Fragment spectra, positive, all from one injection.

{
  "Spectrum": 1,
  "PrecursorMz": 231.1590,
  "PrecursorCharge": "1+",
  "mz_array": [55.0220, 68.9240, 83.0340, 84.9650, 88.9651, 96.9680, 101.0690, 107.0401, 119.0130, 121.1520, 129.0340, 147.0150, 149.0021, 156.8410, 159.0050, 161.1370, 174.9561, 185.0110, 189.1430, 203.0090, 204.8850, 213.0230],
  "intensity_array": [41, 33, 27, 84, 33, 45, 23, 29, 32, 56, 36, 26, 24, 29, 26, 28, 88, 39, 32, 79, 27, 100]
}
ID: Best ion formula, uncertain: C12H23O4+. Some main peaks are unassigned, so the spectrum may be mixed. Retention 5.2 min.

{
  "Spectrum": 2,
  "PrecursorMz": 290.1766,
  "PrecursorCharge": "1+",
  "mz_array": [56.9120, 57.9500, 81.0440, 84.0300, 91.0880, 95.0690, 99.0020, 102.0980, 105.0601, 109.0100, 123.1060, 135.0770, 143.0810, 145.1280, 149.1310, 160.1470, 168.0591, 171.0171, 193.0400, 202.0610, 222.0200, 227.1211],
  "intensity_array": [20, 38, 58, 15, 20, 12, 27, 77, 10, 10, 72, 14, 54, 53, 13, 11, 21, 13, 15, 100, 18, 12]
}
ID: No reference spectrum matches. No confident formula. Retention 5.3 min.

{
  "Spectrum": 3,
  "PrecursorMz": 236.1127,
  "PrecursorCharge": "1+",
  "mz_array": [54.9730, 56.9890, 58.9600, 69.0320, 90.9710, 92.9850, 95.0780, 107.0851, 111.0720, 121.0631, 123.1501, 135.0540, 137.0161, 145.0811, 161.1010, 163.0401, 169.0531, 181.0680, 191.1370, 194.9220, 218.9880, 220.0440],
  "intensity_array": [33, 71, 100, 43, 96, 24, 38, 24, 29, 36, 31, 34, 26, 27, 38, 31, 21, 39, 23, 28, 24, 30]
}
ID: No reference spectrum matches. No confident formula. Retention 5.3 min.

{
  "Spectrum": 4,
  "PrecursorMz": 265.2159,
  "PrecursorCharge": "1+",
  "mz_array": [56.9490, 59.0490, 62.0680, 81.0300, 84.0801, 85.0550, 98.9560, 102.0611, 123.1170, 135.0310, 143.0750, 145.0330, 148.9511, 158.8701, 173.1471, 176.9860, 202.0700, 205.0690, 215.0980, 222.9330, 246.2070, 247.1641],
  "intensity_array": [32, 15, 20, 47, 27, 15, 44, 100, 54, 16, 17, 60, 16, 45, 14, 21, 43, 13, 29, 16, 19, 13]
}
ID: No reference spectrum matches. No confident formula. Retention 5.3 min.

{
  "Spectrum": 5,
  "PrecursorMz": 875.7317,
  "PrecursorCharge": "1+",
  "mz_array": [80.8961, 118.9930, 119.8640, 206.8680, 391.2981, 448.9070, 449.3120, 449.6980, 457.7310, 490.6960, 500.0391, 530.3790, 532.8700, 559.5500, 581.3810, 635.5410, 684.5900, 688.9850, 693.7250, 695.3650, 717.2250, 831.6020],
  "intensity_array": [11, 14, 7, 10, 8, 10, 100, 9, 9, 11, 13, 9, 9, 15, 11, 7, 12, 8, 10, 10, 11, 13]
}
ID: Best ion formula, uncertain: C52H100NaO8+. Another ion of the same compound would help confirm this. Retention 5.3 min.

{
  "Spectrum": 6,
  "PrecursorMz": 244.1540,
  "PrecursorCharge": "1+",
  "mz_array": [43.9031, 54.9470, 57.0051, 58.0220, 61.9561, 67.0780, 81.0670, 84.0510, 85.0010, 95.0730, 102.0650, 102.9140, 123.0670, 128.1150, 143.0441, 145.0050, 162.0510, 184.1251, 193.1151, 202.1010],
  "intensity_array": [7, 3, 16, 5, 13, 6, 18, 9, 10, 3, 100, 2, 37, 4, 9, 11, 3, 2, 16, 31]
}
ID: Best ion formula, uncertain: C12H22NO4+. This scan alone may not settle the call. Some main peaks are unassigned, so the spectrum may be mixed. Retention 5.3 min.

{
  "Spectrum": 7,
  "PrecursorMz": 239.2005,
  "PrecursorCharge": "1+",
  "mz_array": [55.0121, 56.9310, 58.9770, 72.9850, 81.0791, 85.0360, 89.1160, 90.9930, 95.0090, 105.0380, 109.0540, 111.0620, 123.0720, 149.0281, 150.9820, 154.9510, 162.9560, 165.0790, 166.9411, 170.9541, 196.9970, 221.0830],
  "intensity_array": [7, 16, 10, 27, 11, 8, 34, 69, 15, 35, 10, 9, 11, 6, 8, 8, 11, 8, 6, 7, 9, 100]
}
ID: Best ion formula, uncertain: C15H27O2+. Some main peaks are unassigned, so the spectrum may be mixed. Retention 5.3 min.

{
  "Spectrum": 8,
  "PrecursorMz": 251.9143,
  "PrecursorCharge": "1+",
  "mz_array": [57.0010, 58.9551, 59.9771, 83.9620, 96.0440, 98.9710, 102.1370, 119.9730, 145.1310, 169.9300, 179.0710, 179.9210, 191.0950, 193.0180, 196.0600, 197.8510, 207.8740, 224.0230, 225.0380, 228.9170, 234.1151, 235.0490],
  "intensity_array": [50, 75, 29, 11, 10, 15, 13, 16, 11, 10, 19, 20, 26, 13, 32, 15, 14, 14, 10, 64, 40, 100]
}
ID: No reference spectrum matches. No confident formula. Retention 5.3 min.

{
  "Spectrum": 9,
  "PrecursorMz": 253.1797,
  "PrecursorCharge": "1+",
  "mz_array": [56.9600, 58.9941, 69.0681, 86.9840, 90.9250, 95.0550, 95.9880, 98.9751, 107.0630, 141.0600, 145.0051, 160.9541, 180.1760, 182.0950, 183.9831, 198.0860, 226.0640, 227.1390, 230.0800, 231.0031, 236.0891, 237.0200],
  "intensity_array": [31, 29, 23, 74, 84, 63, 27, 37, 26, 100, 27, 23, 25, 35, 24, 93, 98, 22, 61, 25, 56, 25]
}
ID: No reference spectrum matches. No confident formula. Retention 5.3 min.

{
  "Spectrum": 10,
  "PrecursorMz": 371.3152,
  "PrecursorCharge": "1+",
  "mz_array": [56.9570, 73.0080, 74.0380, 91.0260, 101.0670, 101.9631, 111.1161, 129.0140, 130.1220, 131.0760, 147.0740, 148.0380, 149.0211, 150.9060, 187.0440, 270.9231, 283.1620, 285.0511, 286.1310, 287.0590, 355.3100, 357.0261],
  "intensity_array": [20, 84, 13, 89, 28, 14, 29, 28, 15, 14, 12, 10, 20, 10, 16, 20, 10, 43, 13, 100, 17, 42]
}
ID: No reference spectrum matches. No confident formula. Retention 5.4 min.

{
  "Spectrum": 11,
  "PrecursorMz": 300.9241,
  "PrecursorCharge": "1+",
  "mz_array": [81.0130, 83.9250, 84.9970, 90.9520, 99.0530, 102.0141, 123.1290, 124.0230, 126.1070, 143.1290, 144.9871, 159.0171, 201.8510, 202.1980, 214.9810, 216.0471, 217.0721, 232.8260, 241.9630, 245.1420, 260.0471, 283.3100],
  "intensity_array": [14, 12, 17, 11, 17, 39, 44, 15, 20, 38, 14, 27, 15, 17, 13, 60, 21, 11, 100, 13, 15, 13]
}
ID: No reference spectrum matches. No confident formula. Retention 5.4 min.

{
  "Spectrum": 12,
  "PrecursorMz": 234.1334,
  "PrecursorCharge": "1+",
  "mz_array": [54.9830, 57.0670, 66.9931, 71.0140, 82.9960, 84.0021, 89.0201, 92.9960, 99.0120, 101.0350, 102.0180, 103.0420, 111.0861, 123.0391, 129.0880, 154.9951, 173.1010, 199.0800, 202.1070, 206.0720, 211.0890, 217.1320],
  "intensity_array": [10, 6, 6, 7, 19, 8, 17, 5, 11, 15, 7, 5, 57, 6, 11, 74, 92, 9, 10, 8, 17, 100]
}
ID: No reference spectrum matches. No confident formula. Losses from the precursor: CH4O to 202.1070. Retention 5.5 min.

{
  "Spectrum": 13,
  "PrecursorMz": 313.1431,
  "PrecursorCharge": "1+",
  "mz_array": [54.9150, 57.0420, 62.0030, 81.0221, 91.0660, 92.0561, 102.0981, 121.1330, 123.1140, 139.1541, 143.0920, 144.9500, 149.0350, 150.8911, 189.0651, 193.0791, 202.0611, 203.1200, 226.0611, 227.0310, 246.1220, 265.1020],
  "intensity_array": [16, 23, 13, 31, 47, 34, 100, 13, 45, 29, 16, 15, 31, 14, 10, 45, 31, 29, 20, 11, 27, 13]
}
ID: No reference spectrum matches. No confident formula. Retention 5.5 min.

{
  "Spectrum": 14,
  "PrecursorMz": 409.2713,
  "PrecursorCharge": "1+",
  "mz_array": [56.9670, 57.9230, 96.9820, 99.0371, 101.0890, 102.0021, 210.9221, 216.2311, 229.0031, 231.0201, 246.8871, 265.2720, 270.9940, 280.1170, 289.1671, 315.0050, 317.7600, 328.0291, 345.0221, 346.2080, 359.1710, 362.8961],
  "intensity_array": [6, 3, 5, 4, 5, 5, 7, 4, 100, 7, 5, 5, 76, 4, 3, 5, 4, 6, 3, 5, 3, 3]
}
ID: Best ion formula, uncertain: C22H42KO4+. Another ion of the same compound would help confirm this. Some main peaks are unassigned, so the spectrum may be mixed. Retention 5.5 min.

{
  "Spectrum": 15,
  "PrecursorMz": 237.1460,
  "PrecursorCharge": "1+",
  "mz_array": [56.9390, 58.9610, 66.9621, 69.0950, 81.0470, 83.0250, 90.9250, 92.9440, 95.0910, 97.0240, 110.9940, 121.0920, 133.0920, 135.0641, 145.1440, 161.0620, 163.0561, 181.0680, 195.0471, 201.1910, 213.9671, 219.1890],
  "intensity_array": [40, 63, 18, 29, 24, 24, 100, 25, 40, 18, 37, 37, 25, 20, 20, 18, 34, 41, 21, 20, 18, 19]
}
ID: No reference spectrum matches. No confident formula. Retention 5.5 min.

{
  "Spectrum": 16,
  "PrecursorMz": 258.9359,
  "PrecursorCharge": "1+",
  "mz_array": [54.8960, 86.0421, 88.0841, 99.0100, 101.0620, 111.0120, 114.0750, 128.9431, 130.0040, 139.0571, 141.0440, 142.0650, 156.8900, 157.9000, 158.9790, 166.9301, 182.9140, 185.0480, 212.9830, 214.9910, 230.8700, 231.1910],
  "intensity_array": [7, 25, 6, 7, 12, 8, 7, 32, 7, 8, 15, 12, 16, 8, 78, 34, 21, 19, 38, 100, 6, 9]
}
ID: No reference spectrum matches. No confident formula. Retention 5.6 min.

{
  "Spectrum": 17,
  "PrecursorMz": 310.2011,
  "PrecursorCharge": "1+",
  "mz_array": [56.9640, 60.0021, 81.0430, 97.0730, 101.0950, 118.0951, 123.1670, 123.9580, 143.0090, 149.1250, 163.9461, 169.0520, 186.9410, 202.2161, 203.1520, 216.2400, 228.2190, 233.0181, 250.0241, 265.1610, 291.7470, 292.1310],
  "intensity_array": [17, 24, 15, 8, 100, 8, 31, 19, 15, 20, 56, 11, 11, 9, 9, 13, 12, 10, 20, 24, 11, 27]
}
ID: The ion is C17H28NO4+. Some main peaks are unassigned, so the spectrum may be mixed. Retention 5.6 min.

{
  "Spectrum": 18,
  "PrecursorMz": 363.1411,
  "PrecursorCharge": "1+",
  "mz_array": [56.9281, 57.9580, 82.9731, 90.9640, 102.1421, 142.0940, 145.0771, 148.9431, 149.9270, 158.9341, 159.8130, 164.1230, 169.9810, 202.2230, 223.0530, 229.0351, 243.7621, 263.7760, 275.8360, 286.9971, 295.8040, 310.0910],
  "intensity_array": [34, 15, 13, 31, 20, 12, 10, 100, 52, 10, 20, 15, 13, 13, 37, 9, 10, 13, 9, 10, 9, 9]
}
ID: Best ion formula, uncertain: C17H24NaO7+. Some main peaks are unassigned, so the spectrum may be mixed. Retention 5.6 min.

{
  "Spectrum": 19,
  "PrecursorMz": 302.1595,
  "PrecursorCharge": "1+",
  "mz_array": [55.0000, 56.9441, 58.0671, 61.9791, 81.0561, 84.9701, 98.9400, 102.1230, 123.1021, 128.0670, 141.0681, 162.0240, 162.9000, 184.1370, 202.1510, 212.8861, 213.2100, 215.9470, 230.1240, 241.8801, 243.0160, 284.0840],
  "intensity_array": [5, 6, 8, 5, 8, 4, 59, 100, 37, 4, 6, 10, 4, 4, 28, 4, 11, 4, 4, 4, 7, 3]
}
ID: The ion is C14H24NO6+. This scan alone may not settle the call. Some main peaks are unassigned, so the spectrum may be mixed. Retention 5.6 min.

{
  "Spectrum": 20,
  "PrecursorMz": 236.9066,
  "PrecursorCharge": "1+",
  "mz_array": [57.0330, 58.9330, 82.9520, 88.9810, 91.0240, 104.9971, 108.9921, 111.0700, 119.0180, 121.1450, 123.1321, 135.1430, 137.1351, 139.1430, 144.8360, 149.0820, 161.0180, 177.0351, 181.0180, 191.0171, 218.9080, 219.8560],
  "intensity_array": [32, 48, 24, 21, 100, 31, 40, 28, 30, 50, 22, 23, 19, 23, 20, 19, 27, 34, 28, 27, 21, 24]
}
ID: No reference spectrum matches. No confident formula. Retention 5.7 min.

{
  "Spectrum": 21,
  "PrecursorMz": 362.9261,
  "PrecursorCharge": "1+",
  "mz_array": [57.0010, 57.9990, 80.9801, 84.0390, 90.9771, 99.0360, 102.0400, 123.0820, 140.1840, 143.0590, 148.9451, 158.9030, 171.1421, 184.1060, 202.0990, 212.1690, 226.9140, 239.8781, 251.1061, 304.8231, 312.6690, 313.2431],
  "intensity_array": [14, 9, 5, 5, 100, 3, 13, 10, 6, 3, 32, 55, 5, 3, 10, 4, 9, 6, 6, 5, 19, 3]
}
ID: Probably not a sample metabolite as such: salt cluster ion, C5H5O10Na6+. This scan alone may not settle the call. (p = 0.93). Retention 5.7 min.

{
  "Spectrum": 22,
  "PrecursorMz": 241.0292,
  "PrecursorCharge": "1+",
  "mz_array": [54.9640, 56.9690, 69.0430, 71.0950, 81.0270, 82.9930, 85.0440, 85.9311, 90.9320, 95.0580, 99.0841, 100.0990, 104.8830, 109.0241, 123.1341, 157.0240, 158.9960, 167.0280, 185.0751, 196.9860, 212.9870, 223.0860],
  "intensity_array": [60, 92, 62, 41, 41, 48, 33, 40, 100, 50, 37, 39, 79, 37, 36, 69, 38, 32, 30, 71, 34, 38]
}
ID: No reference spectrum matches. No confident formula. Losses from the precursor: C2H2O3 to 167.0280. Retention 5.7 min.

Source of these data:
Sample origin: Homo sapiens
Instrument: Orbitrap Eclipse
Preparation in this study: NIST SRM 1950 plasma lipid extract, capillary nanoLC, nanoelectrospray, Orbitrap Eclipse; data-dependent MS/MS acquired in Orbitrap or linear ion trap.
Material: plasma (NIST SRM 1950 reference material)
Method: MS/MS in quadrupole linear ion trap
Study: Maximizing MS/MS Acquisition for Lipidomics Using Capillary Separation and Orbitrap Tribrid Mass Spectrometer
Keywords: lipidomics, nanoLC, tribrid instrument
